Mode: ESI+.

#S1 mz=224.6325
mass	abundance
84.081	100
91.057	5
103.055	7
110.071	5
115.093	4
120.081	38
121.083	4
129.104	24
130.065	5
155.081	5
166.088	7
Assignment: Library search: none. No formula scored well. tR 139 s.

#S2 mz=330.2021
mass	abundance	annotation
84.045	21	C4H6NO+
84.081	100	C5H10N+
85.086	12
86.095	21
110.071	31	C5H8N3+
112.085	4
120.081	8	C8H10N+
125.073	5
127.087	14	C6H11N2O+
129.102	29	C6H13N2O+
136.076	6	C8H10NO+
142.089	5
159.091	5	C10H11N2+
172.114	5
199.108	5	C9H15N2O3+
217.120	7
229.155	15	C11H21N2O3+
330.200	10	precursor
Assignment: Ion formula probably C15H28N3O5+. Estimated probability 0.50. tR 141 s.

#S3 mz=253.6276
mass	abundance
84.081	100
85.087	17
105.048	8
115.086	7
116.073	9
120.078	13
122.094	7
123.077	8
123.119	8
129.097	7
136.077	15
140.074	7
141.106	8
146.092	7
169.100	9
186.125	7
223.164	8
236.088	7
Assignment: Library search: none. No formula scored well. tR 143 s.

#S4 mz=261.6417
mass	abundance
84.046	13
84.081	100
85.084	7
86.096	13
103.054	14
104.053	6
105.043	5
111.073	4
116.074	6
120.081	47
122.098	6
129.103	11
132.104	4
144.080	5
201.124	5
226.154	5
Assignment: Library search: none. No formula scored well. tR 144 s.

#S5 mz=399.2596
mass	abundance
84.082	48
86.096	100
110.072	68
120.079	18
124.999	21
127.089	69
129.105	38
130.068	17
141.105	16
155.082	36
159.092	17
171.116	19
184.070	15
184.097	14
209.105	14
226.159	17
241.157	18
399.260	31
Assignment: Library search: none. No formula scored well. Low-mass fragments fit 86.096 C5H12N+. tR 149 s.

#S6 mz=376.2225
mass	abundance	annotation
84.047	34
84.081	41	C5H10N+
86.096	41	C5H12N+
103.051	34	C3H7N2O2+
120.081	100	C8H10N+
121.083	49
129.102	62	C6H13N2O+
145.075	28	C9H9N2+
155.078	27
172.084	64
173.091	38
198.036	30
198.067	33
199.066	33
216.082	40
243.089	65	C14H13NO3+•
263.140	37	C14H19N2O3+
296.168	32
Assignment: Ion formula probably C20H30N3O4+. Estimated probability 0.54. tR 149 s.
Structure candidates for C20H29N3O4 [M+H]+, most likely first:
CC(C)C(NC(=O)C1CCN(C(=O)C(N)Cc2ccccc2)CC1)C(=O)O (15%)
Phe-Pro-Ile, CCC(C)C(NC(=O)C1CCCN1C(=O)C(N)Cc1ccccc1)C(=O)O (8%)
Leu-Pro-Phe, CC(C)CC(N)C(=O)N1CCCC1C(=O)NC(Cc1ccccc1)C(=O)O (6%)
Ile-Phe-Pro, CCC(C)C(N)C(=O)NC(Cc1ccccc1)C(=O)N1CCCC1C(=O)O (3%)
not listed (68%)

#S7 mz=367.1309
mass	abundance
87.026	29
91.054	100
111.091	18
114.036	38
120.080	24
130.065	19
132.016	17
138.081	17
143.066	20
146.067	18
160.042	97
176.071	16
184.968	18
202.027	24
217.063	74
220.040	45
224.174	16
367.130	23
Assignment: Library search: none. No formula scored well. Low-mass fragments fit 130.065 C9H8N+, 120.080 C8H10N+, 111.091 C6H11N2+, 91.054 C7H7+. tR 165 s.

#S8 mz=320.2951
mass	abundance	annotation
91.054	100	C7H7+
92.058	7
93.069	4	C7H9+
105.073	7
121.101	5	C9H13+
129.070	6	C10H9+
138.056	4
143.085	7	C11H11+
146.074	5
228.229	16
229.234	4
275.189	6
320.293	23	precursor
Assignment: Ion formula probably C21H38NO+. Estimated probability 0.56. tR 167 s.

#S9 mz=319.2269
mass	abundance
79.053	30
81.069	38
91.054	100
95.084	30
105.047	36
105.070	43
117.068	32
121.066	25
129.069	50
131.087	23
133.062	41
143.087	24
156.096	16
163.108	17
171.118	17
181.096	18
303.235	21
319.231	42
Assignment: Composition C20H31O3+; not identified further. This scan alone may not settle the call. tR 176 s.

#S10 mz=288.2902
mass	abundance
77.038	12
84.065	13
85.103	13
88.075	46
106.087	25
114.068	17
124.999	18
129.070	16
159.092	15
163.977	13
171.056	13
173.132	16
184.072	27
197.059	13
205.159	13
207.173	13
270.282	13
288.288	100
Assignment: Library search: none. No formula scored well. Low-mass fragments fit 106.087 C4H12NO2+, 88.075 C4H10NO+. tR 180 s.

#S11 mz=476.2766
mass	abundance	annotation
79.055	73	C6H7+
81.070	29	C6H9+
86.096	53	C5H12N+
91.054	73	C7H7+
93.070	96	C7H9+
95.084	30
98.984	57	H4O4P+
105.045	28
107.086	46	C8H11+
119.087	19	C9H11+
121.103	19
124.999	45	C2H6O4P+
184.073	64	C5H15NO4P+
304.260	19
335.258	100	C21H35O3+
336.260	17
458.270	21
476.277	74	precursor
Assignment: Ion formula probably C23H43NO7P+. Class: Glycerophospholipids. Estimated probability 0.76. tR 197 s.

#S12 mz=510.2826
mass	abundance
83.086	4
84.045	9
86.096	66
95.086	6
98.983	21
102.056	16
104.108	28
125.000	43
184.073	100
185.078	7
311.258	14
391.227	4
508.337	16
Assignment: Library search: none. Ranked ion formulas (unconfirmed): C23H45NO9P+ (score 0.38, explains 80%). Low-mass fragments fit 104.108 C5H14NO+, 95.086 C7H11+, 86.096 C5H12N+, 84.045 C4H6NO+. tR 210 s.

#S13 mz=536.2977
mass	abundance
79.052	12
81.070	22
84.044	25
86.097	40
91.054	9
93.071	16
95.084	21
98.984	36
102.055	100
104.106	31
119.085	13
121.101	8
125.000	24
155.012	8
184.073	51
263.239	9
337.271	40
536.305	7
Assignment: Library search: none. No formula scored well. Low-mass fragments fit 121.101 C9H13+, 119.085 C9H11+, 104.106 C5H14NO+, 102.055 C4H8NO2+, 93.071 C7H9+, 91.054 C7H7+, 86.097 C5H12N+, 84.044 C4H6NO+, 81.070 C6H9+. tR 216 s.

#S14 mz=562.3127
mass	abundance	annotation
79.054	18	C6H7+
81.069	18	C6H9+
84.044	39	C4H6NO+
86.096	9	C5H12N+
91.054	22	C7H7+
93.070	23	C7H9+
95.085	20	C7H11+
98.984	34	H4O4P+
102.055	100	C4H8NO2+
105.044	7
105.070	12	C8H9+
107.085	13	C8H11+
119.085	9	C9H11+
184.073	18	C5H15NO4P+
361.273	15	C23H37O3+
363.290	34	C23H39O3+
364.293	7
562.311	12
Assignment: Likely formula C27H48NO9P ([M+H]+, ion C27H49NO9P+). Estimated probability 0.89. tR 218 s.

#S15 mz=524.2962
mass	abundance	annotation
81.069	9	C6H9+
83.085	4	C6H11+
86.096	48	C5H12N+
87.100	6
88.040	14	C3H6NO2+
95.084	6
98.984	32	H4O4P+
104.107	21	C5H14NO+
124.999	54	C2H6O4P+
166.064	6	C12H8N+
184.073	100	C5H15NO4P+
185.077	10
337.273	9	C21H37O3+
338.279	4
339.286	19
521.336	4
522.354	16
Assignment: Tentatively the lipid LPS 18:1 (C24H46NO9P, [M+H]+). Estimated probability 0.67. tR 231 s.

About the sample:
Species: Mus musculus
Mass spectrometer: maXis
Project: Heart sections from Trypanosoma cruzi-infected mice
